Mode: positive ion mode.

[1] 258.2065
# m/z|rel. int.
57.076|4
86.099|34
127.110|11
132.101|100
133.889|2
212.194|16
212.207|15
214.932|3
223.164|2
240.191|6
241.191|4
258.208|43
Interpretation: Ion formula probably C14H28NO3+. This scan alone may not settle the call. Retention time: 18.7 min.
Peak assignments: 132.101 = C6H14NO2+; 258.208 = C14H28NO3+ precursor

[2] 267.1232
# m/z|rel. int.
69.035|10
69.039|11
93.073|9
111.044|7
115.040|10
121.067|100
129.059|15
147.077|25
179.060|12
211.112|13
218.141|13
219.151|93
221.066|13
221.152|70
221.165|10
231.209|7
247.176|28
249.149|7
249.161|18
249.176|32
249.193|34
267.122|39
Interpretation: Ion formula probably C14H19O5+. Much of the strong signal is not assigned to this ion. Retention time: 18.8 min.

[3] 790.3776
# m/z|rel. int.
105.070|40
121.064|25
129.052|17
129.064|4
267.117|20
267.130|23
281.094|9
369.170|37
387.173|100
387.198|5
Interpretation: Ion formula probably C44H56NO12+. Another ion of the same compound would help confirm this. Retention time: 18.8 min.
Peak assignments: 105.070 = C8H9+; 267.117 = C21H15+; 369.170 = C22H25O5+; 387.173 = C29H23O+; 387.198 = C26H27O3+

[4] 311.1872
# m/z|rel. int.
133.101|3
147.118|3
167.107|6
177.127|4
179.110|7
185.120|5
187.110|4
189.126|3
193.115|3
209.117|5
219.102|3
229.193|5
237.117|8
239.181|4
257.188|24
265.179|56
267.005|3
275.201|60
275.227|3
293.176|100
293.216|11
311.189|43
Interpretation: Ion formula probably C17H27O5+. The call may need more than this one scan. Retention time: 18.9 min.
Peak assignments: 167.107 = C10H15O2+; 209.117 = C12H17O3+; 265.179 = C16H25O3+; 293.176 = C17H25O4+; 311.189 = C17H27O5+ precursor

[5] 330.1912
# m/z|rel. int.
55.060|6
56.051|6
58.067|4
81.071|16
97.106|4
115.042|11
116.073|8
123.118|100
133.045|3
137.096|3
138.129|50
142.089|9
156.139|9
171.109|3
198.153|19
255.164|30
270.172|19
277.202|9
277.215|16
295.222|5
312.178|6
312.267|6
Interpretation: Precursor loses C2H4O2 to 270.172. By mass alone: 138.129 C9H16N+, 123.118 C9H15+, 81.071 C6H9+, 56.051 C3H6N+. Formula: undetermined. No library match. Retention time: 18.9 min.

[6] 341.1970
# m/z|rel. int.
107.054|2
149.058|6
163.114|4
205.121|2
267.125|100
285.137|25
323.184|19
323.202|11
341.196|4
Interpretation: Formula candidates: C19H25N4O2+ 0.29. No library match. Retention time: 18.9 min.

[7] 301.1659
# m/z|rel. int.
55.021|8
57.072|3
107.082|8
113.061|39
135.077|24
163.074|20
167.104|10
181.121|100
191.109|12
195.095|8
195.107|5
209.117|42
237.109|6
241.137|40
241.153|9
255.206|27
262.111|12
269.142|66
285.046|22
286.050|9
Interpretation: Precursor loses CH4O to 269.142. By mass alone: 113.061 C6H9O2+. Formula candidates: C16H21N4O2+ 0.11. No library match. Retention time: 19.1 min.

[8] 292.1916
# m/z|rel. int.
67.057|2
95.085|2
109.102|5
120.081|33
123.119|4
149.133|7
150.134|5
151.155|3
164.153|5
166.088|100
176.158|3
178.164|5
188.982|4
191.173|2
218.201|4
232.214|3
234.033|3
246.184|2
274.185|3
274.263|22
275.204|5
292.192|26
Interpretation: [M+H]+ of C17H25NO3; a weak lead is Phe-C8:0, CCCCCCCC(=O)NC(Cc1ccccc1)C(=O)O or something close to it. This scan alone may not settle the call. Retention time: 19.2 min.
Peak assignments: 109.102 = C8H13+; 120.081 = C8H10N+; 149.133 = C11H17+; 166.088 = C9H12NO2+; 292.192 = C17H26NO3+ precursor
Possible structures for C17H25NO3 [M+H]+ (probability): Phe-C8:0, CCCCCCCC(=O)NC(Cc1ccccc1)C(=O)O: 28%; CC(C)CCCCC(=O)NC(Cc1ccccc1)C(=O)O (in silico): 4%; CCC(C)CCCC(=O)NC(Cc1ccccc1)C(=O)O (in silico): 3%; something else: 65%

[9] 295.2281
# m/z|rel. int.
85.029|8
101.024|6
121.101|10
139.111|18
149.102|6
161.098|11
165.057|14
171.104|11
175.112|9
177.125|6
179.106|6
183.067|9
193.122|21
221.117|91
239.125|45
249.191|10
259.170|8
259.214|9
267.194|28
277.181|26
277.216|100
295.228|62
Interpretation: Ion formula probably C18H31O3+. Retention time: 19.2 min.

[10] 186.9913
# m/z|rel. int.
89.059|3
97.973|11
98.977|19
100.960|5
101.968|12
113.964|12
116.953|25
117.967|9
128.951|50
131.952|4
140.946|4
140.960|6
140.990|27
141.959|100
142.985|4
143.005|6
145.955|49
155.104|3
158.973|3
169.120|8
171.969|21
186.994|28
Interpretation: Reads as inorganic or metal-containing ion. Retention time: 19.3 min.

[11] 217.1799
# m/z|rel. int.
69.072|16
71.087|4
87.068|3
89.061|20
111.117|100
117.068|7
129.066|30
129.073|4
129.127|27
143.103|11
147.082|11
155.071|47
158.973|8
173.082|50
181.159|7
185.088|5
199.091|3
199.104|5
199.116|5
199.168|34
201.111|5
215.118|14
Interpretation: Likely formula C12H24O3 ([M+H]+, ion C12H25O3+). Retention time: 19.3 min.

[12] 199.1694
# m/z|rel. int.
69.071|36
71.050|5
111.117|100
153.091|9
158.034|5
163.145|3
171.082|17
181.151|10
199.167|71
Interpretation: By mass alone: 111.117 C8H15+, 71.050 C4H7O+. Formula: undetermined. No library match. Retention time: 19.3 min.

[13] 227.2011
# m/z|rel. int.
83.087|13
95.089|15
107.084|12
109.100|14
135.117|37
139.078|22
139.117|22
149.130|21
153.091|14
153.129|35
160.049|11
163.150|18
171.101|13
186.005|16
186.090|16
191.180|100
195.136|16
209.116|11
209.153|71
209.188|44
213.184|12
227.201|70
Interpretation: Likely formula C14H26O2 ([M+H]+, ion C14H27O2+). Retention time: 19.3 min.

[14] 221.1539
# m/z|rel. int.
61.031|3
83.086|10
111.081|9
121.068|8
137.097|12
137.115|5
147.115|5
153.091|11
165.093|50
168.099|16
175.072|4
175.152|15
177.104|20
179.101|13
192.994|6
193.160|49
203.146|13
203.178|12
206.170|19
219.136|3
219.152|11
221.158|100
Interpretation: Precursor loses CO to 193.160, C5H8 to 153.091. By mass alone: 137.097 C9H13O+, 83.086 C6H11+. Formula: undetermined. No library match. Retention time: 19.3 min.

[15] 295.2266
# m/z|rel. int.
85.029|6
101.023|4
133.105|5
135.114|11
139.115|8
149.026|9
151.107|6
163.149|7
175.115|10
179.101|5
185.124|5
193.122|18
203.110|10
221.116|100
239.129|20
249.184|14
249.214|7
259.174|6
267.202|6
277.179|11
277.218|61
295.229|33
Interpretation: Ion formula C18H31O3+; adduct and structure open. This scan alone may not settle the call. Retention time: 19.3 min.

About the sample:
Mass spectrometer: TripleTOF 5600
Preparation in this study: Cell-free supernatant lyophilized, extracted with cold acetone, resuspended in water:acetonitrile 95:5. Phenyl-Hexyl nanoLC, TripleTOF 5600+ ESI positive, data-dependent acquisition.
Study design: Aspergillus sydowii was grown at optimal (1 M) and saturated (5.13 M) NaCl to study the metabolome under hypersaline stress. Culture supernatants were compared with their matching salt media controls without the fungus.
Sample: method: TripleTOF 5600+ positive, Phenyl-Hexyl nanoLC; treatment: 5.13 M NaCl; material: culture medium; run type: medium control
Study: Untargeted Metabolomics of cell-free extracts from Aspergillus sydowii grown under low- and high-salt conditions
